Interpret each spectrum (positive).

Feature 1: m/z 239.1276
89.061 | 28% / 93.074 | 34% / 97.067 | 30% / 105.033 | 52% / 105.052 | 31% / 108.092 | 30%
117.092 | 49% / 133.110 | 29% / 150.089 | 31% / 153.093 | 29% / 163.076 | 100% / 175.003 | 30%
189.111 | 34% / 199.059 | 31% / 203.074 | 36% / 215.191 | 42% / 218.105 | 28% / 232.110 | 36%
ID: Ion formula probably C13H19O4+. Some main peaks are unassigned, so the spectrum may be mixed. Retention time: 229 s.

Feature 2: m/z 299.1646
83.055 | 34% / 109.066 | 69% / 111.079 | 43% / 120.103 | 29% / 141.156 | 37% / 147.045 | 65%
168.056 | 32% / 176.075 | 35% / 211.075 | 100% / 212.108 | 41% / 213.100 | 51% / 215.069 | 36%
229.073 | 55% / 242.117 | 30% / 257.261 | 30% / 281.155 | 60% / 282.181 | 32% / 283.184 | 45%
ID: Ion formula C19H23O3+; adduct and structure open. Some main peaks are unassigned, so the spectrum may be mixed. Retention time: 230 s.

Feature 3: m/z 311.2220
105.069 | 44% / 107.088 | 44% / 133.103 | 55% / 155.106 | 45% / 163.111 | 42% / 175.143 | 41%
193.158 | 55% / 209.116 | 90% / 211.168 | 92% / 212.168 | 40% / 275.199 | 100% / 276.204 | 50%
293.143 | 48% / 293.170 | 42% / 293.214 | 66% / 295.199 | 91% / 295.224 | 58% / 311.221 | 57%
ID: Ion formula probably C18H31O4+. Some main peaks are unassigned, so the spectrum may be mixed. Retention time: 232 s.

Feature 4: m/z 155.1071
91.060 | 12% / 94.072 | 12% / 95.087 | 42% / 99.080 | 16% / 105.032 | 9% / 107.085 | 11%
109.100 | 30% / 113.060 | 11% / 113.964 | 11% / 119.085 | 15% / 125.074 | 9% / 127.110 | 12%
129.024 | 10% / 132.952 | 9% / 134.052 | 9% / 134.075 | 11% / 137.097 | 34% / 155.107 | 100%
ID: Ion formula C9H15O2+; adduct and structure open. Retention time: 233 s.

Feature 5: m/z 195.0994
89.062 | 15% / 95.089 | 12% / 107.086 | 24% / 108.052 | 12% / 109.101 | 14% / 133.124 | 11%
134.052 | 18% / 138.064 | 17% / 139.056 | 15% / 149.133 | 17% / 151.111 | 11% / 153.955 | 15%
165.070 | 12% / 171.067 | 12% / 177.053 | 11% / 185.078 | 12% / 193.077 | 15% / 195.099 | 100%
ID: Ion formula C9H16NaO3+; adduct and structure open. This ion alone may not settle the call. Retention time: 233 s.

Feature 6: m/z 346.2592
99.049 | 12% / 109.098 | 11% / 125.095 | 19% / 141.092 | 13% (C8H13O2+) / 153.090 | 11% (C9H13O2+) / 164.076 | 13%
175.151 | 11% / 183.104 | 12% / 189.126 | 12% (C13H17O+) / 207.137 | 12% / 211.166 | 28% / 215.180 | 13% (C16H23+)
275.203 | 14% (C18H27O2+ loss of H9NO3) / 293.210 | 26% (C18H29O3+ loss of 2 H2O + NH3) / 310.232 | 15% / 311.222 | 100% (C18H31O4+ loss of H2O + NH3) / 312.227 | 12% / 321.100 | 24%
ID: Ion formula probably C18H36NO5+. Retention time: 235 s.

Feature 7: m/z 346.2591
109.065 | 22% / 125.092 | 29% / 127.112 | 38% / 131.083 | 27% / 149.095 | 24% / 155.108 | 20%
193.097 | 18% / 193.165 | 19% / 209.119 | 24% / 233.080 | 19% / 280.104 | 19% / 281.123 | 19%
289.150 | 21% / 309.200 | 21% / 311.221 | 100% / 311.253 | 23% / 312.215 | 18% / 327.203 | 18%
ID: Ion formula probably C18H36NO5+. Some main peaks are unassigned, so the spectrum may be mixed. Retention time: 238 s.

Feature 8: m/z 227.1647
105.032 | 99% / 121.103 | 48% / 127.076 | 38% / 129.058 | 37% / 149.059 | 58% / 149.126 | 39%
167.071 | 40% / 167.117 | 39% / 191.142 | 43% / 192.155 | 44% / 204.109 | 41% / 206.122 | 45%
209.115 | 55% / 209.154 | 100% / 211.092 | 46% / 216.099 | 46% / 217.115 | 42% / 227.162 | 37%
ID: Ion formula probably C13H23O3+. Some main peaks are unassigned, so the spectrum may be mixed. Retention time: 246 s.

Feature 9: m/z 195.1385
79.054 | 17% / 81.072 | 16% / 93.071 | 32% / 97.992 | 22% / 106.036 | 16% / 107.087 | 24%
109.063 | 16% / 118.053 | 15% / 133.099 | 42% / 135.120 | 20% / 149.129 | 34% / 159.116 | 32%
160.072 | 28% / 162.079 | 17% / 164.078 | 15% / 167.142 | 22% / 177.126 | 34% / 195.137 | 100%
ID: Ion formula C12H19O2+; adduct and structure open. Retention time: 257 s.

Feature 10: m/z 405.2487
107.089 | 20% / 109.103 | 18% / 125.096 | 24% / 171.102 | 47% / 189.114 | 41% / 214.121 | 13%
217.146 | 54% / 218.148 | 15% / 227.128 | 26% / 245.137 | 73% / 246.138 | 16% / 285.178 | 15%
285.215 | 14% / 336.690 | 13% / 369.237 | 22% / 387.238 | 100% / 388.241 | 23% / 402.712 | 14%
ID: Ion formula C20H37O8+; adduct and structure open. This scan alone may not settle the call. Some main peaks are unassigned, so the spectrum may be mixed. Retention time: 259 s.

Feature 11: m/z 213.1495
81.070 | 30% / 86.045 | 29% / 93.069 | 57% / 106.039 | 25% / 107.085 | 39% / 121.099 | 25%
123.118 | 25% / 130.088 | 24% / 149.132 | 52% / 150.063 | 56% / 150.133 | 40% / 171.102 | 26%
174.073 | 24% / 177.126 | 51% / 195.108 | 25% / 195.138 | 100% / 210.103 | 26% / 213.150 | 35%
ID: Ion formula C12H21O3+; adduct and structure open. Some main peaks are unassigned, so the spectrum may be mixed. Retention time: 259 s.

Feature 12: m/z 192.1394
77.106 | 1% / 91.054 | 2% (C7H7+) / 100.076 | 2% (C5H10NO+ loss of C7H8) / 105.034 | 1% (C7H5O+ loss of C5H13N) / 113.025 | 1% / 119.049 | 18% (C8H7O+ loss of C4H11N)
120.052 | 3% / 135.119 | 1% / 137.099 | 1% / 145.068 | 1% / 147.041 | 1% / 159.051 | 1%
163.091 | 1% / 167.980 | 1% / 175.075 | 1% / 187.989 | 1% / 190.237 | 1% / 192.140 | 100% (precursor)
ID: Ion formula C12H18NO+; adduct and structure open. Class: Benzene and substituted derivatives. This scan alone may not settle the call. Retention time: 259 s.

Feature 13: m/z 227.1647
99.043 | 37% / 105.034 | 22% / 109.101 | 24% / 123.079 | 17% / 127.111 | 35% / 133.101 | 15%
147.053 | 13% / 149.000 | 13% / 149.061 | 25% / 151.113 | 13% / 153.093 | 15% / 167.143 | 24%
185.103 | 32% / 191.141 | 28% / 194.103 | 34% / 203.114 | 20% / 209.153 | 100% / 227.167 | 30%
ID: Ion formula C13H23O3+; adduct and structure open. Retention time: 260 s.

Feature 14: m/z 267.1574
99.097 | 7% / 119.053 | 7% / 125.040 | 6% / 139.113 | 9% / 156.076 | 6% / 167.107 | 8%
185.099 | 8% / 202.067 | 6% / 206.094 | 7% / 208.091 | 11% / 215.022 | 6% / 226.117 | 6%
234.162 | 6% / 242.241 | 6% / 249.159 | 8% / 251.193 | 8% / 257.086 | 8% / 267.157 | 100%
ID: Ion formula probably C15H23O4+. This scan alone may not settle the call. Retention time: 261 s.

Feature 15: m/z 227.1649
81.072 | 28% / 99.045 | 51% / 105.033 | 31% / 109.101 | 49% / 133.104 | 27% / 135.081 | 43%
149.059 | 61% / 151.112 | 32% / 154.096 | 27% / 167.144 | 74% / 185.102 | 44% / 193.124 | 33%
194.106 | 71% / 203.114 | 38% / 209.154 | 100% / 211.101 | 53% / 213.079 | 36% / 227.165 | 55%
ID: Ion formula C13H23O3+; adduct and structure open. Some main peaks are unassigned, so the spectrum may be mixed. Retention time: 261 s.

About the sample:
Organism or sample type: Homo sapiens
Mass spectrometer: maXis (Bruker Daltonics maXis series)
Preparation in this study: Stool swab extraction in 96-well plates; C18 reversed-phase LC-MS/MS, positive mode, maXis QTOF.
Material: human stool
Dataset: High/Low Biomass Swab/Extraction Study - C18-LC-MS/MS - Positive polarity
Tags: HighBiomass, LowBiomass
